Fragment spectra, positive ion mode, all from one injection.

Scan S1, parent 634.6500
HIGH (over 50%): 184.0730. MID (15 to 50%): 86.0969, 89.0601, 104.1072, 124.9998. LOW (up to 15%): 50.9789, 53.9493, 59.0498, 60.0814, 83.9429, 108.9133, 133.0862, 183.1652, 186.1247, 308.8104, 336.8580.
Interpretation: Fragments with one fitting formula: 104.1072 C5H14NO+, 89.0601 C4H9O2+, 86.0969 C5H12N+, 59.0498 C3H7O+. Often a marker: 104.1072 (choline), 89.0601 (polyethylene glycol unit); isomers are possible. RT 6.2 min.

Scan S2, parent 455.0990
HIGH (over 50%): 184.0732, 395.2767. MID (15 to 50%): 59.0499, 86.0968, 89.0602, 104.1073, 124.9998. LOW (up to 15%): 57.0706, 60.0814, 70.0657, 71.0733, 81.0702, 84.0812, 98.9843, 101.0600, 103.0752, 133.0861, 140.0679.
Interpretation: Fragments with one fitting formula: 104.1073 C5H14NO+, 89.0602 C4H9O2+, 86.0968 C5H12N+, 81.0702 C6H9+, 70.0657 C4H8N+, 60.0814 C3H10N+, 59.0499 C3H7O+, 57.0706 C4H9+. Often a marker: 104.1073 (choline), 89.0602 (polyethylene glycol unit); isomers are possible. RT 6.2 min.

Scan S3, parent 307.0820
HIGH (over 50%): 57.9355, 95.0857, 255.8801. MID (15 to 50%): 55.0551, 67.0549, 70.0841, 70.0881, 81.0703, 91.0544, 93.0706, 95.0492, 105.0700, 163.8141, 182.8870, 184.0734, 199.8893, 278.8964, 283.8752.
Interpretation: Tentative composition C16H11N4O3+. This spectrum alone may not be enough to confirm it. RT 6.2 min.

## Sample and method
Source: Papio
Acquired on: Q Exactive
Preparation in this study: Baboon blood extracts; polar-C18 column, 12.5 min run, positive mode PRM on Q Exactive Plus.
Material: blood
Method: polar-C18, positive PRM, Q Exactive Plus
Dataset: Massive UTEP BB Pos PRM 04192019
Accession: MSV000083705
